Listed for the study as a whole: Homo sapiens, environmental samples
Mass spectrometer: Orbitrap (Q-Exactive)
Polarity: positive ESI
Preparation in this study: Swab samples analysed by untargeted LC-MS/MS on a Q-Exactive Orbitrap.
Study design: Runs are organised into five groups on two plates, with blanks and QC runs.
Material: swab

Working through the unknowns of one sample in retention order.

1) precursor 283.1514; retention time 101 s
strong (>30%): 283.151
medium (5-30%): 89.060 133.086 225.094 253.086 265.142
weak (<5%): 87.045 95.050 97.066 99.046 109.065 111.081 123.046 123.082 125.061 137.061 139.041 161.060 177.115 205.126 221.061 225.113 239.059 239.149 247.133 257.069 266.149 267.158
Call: Tentative composition C13H24NaO5+.

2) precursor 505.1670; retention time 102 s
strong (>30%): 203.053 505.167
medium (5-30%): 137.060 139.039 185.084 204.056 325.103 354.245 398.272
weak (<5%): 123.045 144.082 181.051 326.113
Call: [M+Na]+ of C23H30O11; a weak lead is Hovetrichoside A, COc1cc(C(CO)C(OC2OC(CO)C(O)C(O)C2O)c2ccc(O)c(OC)c2)ccc1O or something close to it. Likely class: Stilbenes. Estimated probability 0.62.
Possible structures for C23H30O11 [M+Na]+ (probability): 62% Hovetrichoside A, COc1cc(C(CO)C(OC2OC(CO)C(O)C(O)C2O)c2ccc(O)c(OC)c2)ccc1O | 38% not listed
Peak assignments: 137.060 C8H9O2+ | 139.039 C7H7O3+ | 203.053 C6H12NaO6+ | 505.167 C23H30NaO11+ (precursor)

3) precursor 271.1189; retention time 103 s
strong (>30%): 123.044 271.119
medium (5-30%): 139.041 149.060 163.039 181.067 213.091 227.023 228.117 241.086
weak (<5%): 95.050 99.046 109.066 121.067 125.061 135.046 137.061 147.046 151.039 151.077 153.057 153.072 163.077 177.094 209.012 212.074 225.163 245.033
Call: Fragments with one fitting formula: 123.044 C7H7O2+, 95.050 C6H7O+. Ranked ion formulas (unconfirmed): C14H15N4O2+, score 0.16.

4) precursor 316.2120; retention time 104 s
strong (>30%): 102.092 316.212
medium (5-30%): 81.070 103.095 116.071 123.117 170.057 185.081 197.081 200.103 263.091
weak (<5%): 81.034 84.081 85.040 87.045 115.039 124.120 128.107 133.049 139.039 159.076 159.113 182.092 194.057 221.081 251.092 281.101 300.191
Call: Ion C16H30NO5+, likely [M+H]+ of C16H29NO5; structure open. Estimated probability 0.84.
Possible structures for C16H29NO5 [M+H]+ (probability): 13% COC(=O)CCC(=O)OCCN1C(C)(C)CC(O)CC1(C)C | 87% not listed
Peak assignments: 81.070 C6H9+ | 84.081 C5H10N+ | 87.045 C4H7O2+ | 102.092 C5H12NO+ | 115.039 C5H7O3+ | 116.071 C5H10NO2+ | 123.117 C9H15+ | 128.107 C7H14NO+ | 185.081 C9H13O4+ | 316.212 C16H30NO5+ (precursor)

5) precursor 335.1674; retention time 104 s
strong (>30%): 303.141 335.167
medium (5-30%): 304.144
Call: Losses from the precursor: CH4O to 303.141. Ranked ion formulas (unconfirmed): C19H27O3S+, score 0.39.

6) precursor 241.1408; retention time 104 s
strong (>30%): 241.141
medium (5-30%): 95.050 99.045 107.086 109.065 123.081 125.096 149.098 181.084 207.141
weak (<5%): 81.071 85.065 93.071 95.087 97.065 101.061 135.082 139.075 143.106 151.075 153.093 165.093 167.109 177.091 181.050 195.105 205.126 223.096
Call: Tentative composition C11H22NaO4+. Estimated probability 0.59.
Peak assignments: 81.071 C6H9+ | 85.065 C5H9O+ | 95.050 C6H7O+ | 97.065 C6H9O+ | 99.045 C5H7O2+ | 107.086 C8H11+ | 109.065 C7H9O+ | 123.081 C8H11O+ | 125.096 C8H13O+ | 139.075 C8H11O2+ | 143.106 C8H15O2+ | 181.084 C8H14NaO3+ | 241.141 C11H22NaO4+ (precursor)

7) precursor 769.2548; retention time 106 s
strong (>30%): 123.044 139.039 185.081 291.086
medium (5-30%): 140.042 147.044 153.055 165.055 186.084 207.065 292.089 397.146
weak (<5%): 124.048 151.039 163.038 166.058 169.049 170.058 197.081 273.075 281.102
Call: Tentative composition C35H45O19+. Estimated probability 0.67.
Peak assignments: 123.044 C7H7O2+ | 139.039 C7H7O3+ | 147.044 C9H7O2+ | 153.055 C8H9O3+ | 165.055 C9H9O3+ | 185.081 C9H13O4+ | 207.065 C11H11O4+ | 291.086 C15H15O6+

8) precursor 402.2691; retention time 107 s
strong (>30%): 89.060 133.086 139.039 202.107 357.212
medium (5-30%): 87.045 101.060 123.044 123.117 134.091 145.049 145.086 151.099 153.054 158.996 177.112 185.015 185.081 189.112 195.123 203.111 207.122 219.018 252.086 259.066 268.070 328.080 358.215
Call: Tentative composition C17H40NO9+. Estimated probability 0.63.
Peak assignments: 87.045 C4H7O2+ | 89.060 C4H9O2+ | 101.060 C5H9O2+ | 123.044 C7H7O2+ | 123.117 C9H15+ | 139.039 C7H7O3+ | 145.049 C6H9O4+ | 145.086 C7H13O3+ | 153.054 C8H9O3+ | 177.112 C8H17O4+ | 185.081 C9H13O4+ | 189.112 C9H17O4+ | 195.123 C8H19O5+ | 202.107 C9H16NO4+ | 207.122 C9H19O5+ | 357.212 C15H33O9+

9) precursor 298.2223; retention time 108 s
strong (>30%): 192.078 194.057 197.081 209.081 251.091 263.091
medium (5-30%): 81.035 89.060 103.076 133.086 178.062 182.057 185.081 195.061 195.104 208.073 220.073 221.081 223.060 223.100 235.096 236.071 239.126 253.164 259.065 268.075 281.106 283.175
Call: Ion formula C13H32NO6+; adduct and structure open. This scan alone may not settle the call. Much of the strong signal is not assigned to this ion.

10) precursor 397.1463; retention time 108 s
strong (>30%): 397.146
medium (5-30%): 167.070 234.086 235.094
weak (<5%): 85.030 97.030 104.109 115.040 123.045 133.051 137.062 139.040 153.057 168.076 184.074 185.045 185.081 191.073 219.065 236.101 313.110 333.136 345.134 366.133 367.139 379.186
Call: Ion C17H26NaO9+, likely [M+Na]+ of C17H26O9; structure open. Estimated probability 0.78.
Possible structures for C17H26O9 [M+Na]+ (probability): 25% Dihydrosyringin, COc1cc(CCCO)cc(OC)c1OC1OC(CO)C(O)C(O)C1O | 75% not listed
Peak assignments: 167.070 C9H11O3+ | 184.074 C9H12O4+• | 185.045 C8H9O5+ | 185.081 C9H13O4+ | 234.086 C11H15NaO4+• | 235.094 C11H16NaO4+ | 397.146 C17H26NaO9+ (precursor)

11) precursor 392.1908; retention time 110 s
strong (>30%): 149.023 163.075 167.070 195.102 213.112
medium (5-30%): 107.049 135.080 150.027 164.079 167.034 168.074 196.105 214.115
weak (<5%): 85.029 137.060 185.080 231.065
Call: [M+NH4]+ of C17H26O9; a weak lead is Dihydrosyringin, COc1cc(CCCO)cc(OC)c1OC1OC(CO)C(O)C(O)C1O or something close to it. Likely class: Organooxygen compounds. Estimated probability 0.62.
Possible structures for C17H26O9 [M+NH4]+ (probability): 62% Dihydrosyringin, COc1cc(CCCO)cc(OC)c1OC1OC(CO)C(O)C(O)C1O | 38% not listed
Peak assignments: 85.029 C4H5O2+ | 107.049 C7H7O+ | 135.080 C9H11O+ | 149.023 C8H5O3+ | 163.075 C10H11O2+ | 167.034 C8H7O4+ | 167.070 C9H11O3+ | 195.102 C11H15O3+ | 213.112 C11H17O4+

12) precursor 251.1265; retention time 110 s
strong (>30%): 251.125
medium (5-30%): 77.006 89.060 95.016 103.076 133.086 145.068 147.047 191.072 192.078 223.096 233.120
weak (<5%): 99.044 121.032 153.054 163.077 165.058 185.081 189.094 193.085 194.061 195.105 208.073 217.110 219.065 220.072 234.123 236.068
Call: Tentative composition C12H20NaO4+. This scan alone may not settle the call.

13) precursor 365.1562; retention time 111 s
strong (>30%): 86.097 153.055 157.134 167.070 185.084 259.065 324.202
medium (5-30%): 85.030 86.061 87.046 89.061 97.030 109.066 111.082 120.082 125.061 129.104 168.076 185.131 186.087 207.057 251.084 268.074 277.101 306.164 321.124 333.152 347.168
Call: Fragments with one fitting formula: 157.134 C8H17N2O+, 153.055 C8H9O3+, 86.097 C5H12N+. Often a marker: 86.097 (leucine or isoleucine immonium); isomers are possible.

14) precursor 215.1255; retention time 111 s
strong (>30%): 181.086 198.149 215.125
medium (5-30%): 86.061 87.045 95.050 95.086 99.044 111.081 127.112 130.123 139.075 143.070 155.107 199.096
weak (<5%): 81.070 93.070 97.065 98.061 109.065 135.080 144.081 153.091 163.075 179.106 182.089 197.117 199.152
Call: Ion formula C7H15N6O2+; adduct and structure open. Possibly formed in the source.

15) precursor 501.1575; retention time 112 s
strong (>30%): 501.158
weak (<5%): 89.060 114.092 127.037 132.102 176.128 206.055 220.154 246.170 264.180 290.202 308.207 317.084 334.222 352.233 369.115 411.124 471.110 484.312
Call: Ion formula C20H30NaO13+; adduct and structure open. This scan alone may not settle the call.

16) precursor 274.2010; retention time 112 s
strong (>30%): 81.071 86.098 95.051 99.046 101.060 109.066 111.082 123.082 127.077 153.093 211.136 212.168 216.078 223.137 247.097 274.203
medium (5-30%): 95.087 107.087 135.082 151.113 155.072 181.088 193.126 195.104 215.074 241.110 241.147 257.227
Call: Tentative composition C14H28NO4+. This scan alone may not settle the call. Much of the strong signal is not assigned to this ion.

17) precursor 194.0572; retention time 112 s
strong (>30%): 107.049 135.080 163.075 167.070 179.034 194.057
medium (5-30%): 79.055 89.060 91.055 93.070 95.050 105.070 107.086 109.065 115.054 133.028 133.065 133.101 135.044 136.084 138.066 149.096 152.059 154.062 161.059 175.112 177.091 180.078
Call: Fragments with one fitting formula: 138.066 C6H8N3O+, 115.054 C9H7+, 95.050 C6H7O+, 91.055 C7H7+, 89.060 C4H9O2+, 79.055 C6H7+.

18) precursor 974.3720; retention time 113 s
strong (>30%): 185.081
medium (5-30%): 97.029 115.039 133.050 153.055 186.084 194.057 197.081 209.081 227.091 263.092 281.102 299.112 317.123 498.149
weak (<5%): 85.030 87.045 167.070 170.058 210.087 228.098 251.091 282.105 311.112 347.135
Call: Tentative composition C40H64NO26+. Estimated probability 0.67.
Peak assignments: 97.029 C5H5O2+ | 115.039 C5H7O3+ | 133.050 C5H9O4+ | 153.055 C8H9O3+ | 185.081 C9H13O4+ | 197.081 C10H13O4+ | 209.081 C11H13O4+ | 227.091 C11H15O5+ | 251.091 C13H15O5+ | 263.092 C14H15O5+ | 281.102 C14H17O6+ | 299.112 C14H19O7+ | 317.123 C14H21O8+ | 347.135 C15H23O9+ | 498.149 C36H20NO2+

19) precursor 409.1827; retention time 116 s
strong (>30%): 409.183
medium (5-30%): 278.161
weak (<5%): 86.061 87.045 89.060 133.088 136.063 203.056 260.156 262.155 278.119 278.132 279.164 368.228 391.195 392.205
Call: Fragments with one fitting formula: 89.060 C4H9O2+, 87.045 C4H7O2+, 86.061 C4H8NO+.
